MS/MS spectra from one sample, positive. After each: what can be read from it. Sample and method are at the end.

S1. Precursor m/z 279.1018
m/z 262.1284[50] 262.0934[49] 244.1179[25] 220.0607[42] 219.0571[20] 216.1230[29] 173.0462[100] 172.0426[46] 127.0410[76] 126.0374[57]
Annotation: Not annotated. RT = 1.6 min

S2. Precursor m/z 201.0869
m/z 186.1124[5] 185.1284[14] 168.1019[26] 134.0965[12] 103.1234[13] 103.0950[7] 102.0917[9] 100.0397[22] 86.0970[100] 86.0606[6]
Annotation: Tentative composition C8H13N2O4+. Estimated probability 0.85. RT = 1.7 min.
Peak formulas, by exact mass: 86.0606: C4H8NO+; 86.0970: C5H12N+; 100.0397: C4H6NO2+; 102.0917: C5H12NO+ (C3HNO3 lost)

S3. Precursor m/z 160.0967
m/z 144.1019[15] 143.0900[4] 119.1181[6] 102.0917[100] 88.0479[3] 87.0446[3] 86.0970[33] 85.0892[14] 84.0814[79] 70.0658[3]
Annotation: C7H14NO3+; most likely C7H13NO3 as [M+H]+. No structure assigned. Estimated probability 0.78. RT = 1.7 min.
Peak formulas, by exact mass: 84.0814: C5H10N+ (C2H4O3 lost); 86.0970: C5H12N+ (C2H2O3 lost); 102.0917: C5H12NO+ (C2H2O2 lost)

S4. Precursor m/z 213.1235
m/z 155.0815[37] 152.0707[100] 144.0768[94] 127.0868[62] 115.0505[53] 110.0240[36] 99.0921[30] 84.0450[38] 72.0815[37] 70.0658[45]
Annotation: C10H17N2O3+; most likely C10H16N2O3 as [M+H]+. No structure assigned. A better scan would help confirm this. Estimated probability 0.82. RT = 1.7 min.
Chance of each structure for C10H16N2O3 [M+H]+: Pro-Pro, O=C(O)C1CCCN1C(=O)C1CCCN1 (38%); other (62%)
Peak formulas, by exact mass: 70.0658: C4H8N+; 72.0815: C4H10N+; 84.0450: C4H6NO+; 99.0921: C5H11N2+; 110.0240: C5H4NO2+; 115.0505: C4H7N2O2+ (C6H10O lost); 127.0868: C6H11N2O+ (C4H6O2 lost); 152.0707: C8H10NO2+ (C2H7NO lost); 155.0815: C7H11N2O2+ (C3H6O lost)

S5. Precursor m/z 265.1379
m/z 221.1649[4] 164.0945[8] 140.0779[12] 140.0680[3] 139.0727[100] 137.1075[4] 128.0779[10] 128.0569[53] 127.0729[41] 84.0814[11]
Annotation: [M+H]+ of C7H12N12; best candidate, uncertain: Nc1nc(N)nc(NCNc2nc(N)nc(N)n2)n1. Estimated probability 0.60. RT = 1.7 min.
Chance of each structure for C7H12N12 [M+H]+: Nc1nc(N)nc(NCNc2nc(N)nc(N)n2)n1 (60%); other (40%)

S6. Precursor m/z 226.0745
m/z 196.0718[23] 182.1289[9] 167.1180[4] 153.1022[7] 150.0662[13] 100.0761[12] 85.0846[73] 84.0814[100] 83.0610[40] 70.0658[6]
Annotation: By mass alone: 100.0761 C5H10NO+, 84.0814 C5H10N+, 83.0610 C4H7N2+, 70.0658 C4H8N+. RT = 1.7 min

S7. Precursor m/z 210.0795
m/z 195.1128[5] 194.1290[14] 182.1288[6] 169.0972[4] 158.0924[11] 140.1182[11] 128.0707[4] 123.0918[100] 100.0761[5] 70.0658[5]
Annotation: Ion formula C7H16NO4S+; adduct and structure open. A better scan would help confirm this. Much of the strong signal is not assigned to this ion. RT = 1.7 min

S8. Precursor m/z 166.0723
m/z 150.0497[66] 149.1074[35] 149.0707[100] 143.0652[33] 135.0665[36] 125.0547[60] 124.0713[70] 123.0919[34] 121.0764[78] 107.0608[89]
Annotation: Tentative composition C6H8N5O+. A better scan would help confirm this. Much of the strong signal is not assigned to this ion. RT = 1.8 min

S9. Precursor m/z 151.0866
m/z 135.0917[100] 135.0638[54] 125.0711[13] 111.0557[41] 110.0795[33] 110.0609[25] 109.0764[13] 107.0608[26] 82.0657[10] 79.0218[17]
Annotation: Ion formula C8H11N2O+; adduct and structure open. RT = 1.8 min

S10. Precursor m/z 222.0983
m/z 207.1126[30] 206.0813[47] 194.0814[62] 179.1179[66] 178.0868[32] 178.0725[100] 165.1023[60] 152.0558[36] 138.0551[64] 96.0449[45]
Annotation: Tentative composition C9H12N5O2+. RT = 1.8 min

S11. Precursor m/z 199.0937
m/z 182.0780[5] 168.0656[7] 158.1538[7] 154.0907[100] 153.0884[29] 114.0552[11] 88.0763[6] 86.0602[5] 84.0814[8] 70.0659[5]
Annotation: Tentative composition C6H11N6O2+. A better scan would help confirm this. Much of the strong signal is not assigned to this ion. RT = 1.8 min

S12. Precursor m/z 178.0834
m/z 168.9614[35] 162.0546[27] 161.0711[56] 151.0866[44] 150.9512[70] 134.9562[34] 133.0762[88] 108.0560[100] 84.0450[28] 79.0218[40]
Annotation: By mass alone: 133.0762 C8H9N2+, 108.0560 C5H6N3+, 84.0450 C4H6NO+. RT = 1.9 min

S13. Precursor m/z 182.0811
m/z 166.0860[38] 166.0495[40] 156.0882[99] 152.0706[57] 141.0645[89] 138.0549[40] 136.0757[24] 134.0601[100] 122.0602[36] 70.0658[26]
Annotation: C9H12NO3+; most likely C9H11NO3 as [M+H]+. No structure assigned. Estimated probability 0.74. RT = 1.9 min.
Peak formulas, by exact mass: 70.0658: C4H8N+; 122.0602: C7H8NO+ (C2H4O2 lost); 134.0601: C8H8NO+ (CH4O2 lost); 136.0757: C8H10NO+ (CH2O2 lost); 138.0549: C7H8NO2+ (C2H4O lost); 152.0706: C8H10NO2+ (CH2O lost); 166.0495: C8H8NO3+ (CH4 lost)

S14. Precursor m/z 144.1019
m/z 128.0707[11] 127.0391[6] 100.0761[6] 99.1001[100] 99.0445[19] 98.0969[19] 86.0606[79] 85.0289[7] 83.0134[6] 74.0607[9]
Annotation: Ion formula C7H14NO2+; adduct and structure open. Estimated probability 0.99. RT = 1.9 min.
Peak formulas, by exact mass: 74.0607: C3H8NO+ (C4H6O lost); 85.0289: C4H5O2+ (C3H9N lost); 86.0606: C4H8NO+ (C3H6O lost); 98.0969: C6H12N+ (CH2O2 lost); 99.0445: C5H7O2+ (C2H7N lost); 100.0761: C5H10NO+ (C2H4O lost); 128.0707: C6H10NO2+ (CH4 lost)

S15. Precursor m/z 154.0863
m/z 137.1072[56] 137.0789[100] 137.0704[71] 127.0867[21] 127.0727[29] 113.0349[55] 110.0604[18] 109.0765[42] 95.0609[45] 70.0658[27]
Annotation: Tentative composition C8H12NO2+. Much of the strong signal is not assigned to this ion. RT = 1.9 min

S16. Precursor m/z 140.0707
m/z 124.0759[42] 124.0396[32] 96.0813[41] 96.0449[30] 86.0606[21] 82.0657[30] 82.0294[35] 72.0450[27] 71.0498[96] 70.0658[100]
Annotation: Tentative composition C7H10NO2+. Estimated probability 0.78. RT = 1.9 min.
Peak formulas, by exact mass: 70.0658: C4H8N+ (C3H2O2 lost); 71.0498: C4H7O+ (C3H3NO lost); 72.0450: C3H6NO+ (C4H4O lost); 82.0294: C4H4NO+ (C3H6O lost); 82.0657: C5H8N+ (C2H2O2 lost); 86.0606: C4H8NO+ (C3H2O lost); 96.0449: C5H6NO+ (C2H4O lost); 96.0813: C6H10N+ (CO2 lost); 124.0396: C6H6NO2+ (CH4 lost)

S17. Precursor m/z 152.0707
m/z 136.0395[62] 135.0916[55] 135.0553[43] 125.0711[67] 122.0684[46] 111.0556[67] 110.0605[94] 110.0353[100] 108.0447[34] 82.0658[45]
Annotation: C8H10NO2+; most likely C8H9NO2 as [M+H]+. No structure assigned. RT = 1.9 min

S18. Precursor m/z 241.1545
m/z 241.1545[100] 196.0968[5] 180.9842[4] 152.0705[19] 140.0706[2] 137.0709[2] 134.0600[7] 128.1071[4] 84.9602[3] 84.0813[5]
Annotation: Tentative composition C12H21N2O3+. Estimated probability 0.84. RT = 1.9 min.
Peak formulas, by exact mass: 84.0813: C5H10N+; 128.1071: C7H14NO+; 137.0709: C7H9N2O+; 140.0706: C7H10NO2+; 152.0705: C8H10NO2+ (C4H11NO lost); 196.0968: C10H14NO3+ (C2H7N lost); 241.1545: C12H21N2O3+ (precursor)

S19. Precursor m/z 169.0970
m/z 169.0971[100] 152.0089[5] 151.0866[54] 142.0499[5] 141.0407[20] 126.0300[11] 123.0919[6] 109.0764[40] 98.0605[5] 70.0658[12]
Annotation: C8H13N2O2+; most likely C8H12N2O2 as [M+H]+. No structure assigned. Estimated probability 0.84. RT = 1.9 min.
Peak formulas, by exact mass: 70.0658: C4H8N+ (C4H5NO2 lost); 98.0605: C5H8NO+ (C3H5NO lost); 109.0764: C6H9N2+ (C2H4O2 lost); 123.0919: C7H11N2+ (CH2O2 lost); 151.0866: C8H11N2O+ (H2O lost); 169.0971: C8H13N2O2+ (precursor)

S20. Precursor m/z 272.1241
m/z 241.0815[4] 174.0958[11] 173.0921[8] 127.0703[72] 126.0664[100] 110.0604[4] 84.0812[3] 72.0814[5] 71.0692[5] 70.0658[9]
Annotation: Mass differences fit C6H10O4 to 126.0664. By mass alone: 173.0921 C7H13N2O3+, 126.0664 C5H8N3O+, 70.0658 C4H8N+. RT = 2.0 min

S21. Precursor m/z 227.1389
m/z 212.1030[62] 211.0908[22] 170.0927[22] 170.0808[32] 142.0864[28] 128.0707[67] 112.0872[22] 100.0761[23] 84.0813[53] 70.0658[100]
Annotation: C11H19N2O3+; most likely C11H18N2O3 as [M+H]+. No structure assigned. Likely class: Carboxylic acids and derivatives. Estimated probability 0.76. RT = 2.0 min.
Peak formulas, by exact mass: 70.0658: C4H8N+; 84.0813: C5H10N+; 100.0761: C5H10NO+; 128.0707: C6H10NO2+ (C5H9NO lost); 142.0864: C7H12NO2+ (C4H7NO lost); 170.0808: C8H12NO3+ (C3H7N lost)

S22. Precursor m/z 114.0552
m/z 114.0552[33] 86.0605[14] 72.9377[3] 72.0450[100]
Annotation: Tentative composition C5H8NO2+. Estimated probability 0.89. RT = 2.0 min.
Peak formulas, by exact mass: 72.0450: C3H6NO+ (C2H2O lost); 86.0605: C4H8NO+ (CO lost); 114.0552: C5H8NO2+ (precursor)

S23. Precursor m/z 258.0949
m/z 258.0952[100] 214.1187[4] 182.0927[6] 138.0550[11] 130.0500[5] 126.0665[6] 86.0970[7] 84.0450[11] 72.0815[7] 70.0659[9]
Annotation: Likely Methyl 2-acetamido-2-deoxy-glucopyranoside, COC1OC(CO)C(O)C(O)C1NC(C)=O (C9H17NO6, [M+Na]+). A better scan would help confirm this. Estimated probability 0.72. RT = 2.1 min.
Chance of each structure for C9H17NO6 [M+Na]+: Methyl 2-acetamido-2-deoxy-glucopyranoside, COC1OC(CO)C(O)C(O)C1NC(C)=O (72%); other (28%)
Peak formulas, by exact mass: 70.0659: C4H8N+; 72.0815: C4H10N+; 84.0450: C4H6NO+; 86.0970: C5H12N+; 130.0500: C5H8NO3+; 138.0550: C7H8NO2+; 258.0952: C9H17NNaO6+ (precursor)

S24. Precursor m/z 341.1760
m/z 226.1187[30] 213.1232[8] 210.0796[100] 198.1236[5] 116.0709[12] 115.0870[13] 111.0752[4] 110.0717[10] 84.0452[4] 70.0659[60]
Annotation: By mass alone: 116.0709 C5H10NO2+, 115.0870 C5H11N2O+, 110.0717 C5H8N3+. RT = 2.1 min

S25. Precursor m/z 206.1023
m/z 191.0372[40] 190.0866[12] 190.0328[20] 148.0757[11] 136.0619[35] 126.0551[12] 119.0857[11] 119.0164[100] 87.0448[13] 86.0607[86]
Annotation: Ion formula C8H16NO5+; adduct and structure open. A better scan would help confirm this. Much of the strong signal is not assigned to this ion. RT = 2.1 min

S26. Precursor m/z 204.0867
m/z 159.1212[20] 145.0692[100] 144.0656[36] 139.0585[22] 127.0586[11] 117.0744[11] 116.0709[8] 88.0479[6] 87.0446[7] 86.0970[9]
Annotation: C8H14NO5+; most likely C8H13NO5 as [M+H]+. No structure assigned. Much of the strong signal is not assigned to this ion. RT = 2.1 min

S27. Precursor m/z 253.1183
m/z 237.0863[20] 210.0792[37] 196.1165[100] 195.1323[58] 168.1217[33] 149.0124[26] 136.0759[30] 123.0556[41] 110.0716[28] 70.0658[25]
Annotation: Tentative composition C12H17N2O4+. Much of the strong signal is not assigned to this ion. RT = 2.1 min

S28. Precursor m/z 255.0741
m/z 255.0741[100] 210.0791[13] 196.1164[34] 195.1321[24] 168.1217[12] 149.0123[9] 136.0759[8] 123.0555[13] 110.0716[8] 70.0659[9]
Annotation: By mass alone: 136.0759 C8H10NO+, 123.0555 C6H7N2O+, 110.0716 C5H8N3+. RT = 2.2 min

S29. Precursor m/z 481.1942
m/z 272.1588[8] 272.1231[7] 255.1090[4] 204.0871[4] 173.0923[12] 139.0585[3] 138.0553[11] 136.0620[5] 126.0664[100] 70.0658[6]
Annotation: By mass alone: 173.0923 C7H13N2O3+, 138.0553 C7H8NO2+, 136.0620 C5H6N5+, 126.0664 C5H8N3O+, 70.0658 C4H8N+. RT = 2.2 min

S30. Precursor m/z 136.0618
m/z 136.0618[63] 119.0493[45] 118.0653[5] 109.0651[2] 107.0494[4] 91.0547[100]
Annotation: Ion formula C5H6N5+; adduct and structure open. Much of the strong signal is not assigned to this ion. RT = 2.2 min

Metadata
Sample origin: Streptomyces scabies
Acquired on: Q Exactive
Sample: medium: MYM; genotype: knockout; extract: methanol
Project: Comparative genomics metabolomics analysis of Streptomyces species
